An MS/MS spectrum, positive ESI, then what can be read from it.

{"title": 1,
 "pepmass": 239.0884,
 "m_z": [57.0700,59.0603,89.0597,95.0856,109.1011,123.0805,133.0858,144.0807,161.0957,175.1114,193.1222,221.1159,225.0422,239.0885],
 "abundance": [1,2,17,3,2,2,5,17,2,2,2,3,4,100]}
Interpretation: Ion formula probably C10H16NaO5+. A better scan would help confirm this. It comes off at 684 s.

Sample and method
Instrument: Q Exactive HF
Study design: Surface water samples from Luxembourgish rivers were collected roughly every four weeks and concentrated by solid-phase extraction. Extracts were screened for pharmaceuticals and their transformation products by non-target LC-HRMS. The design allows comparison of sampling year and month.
Material: river surface water
Setting: river, Luxembourg monitoring
Extract: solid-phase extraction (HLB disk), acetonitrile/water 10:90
Method: LC-HRMS Q Exactive HF, positive mode
Data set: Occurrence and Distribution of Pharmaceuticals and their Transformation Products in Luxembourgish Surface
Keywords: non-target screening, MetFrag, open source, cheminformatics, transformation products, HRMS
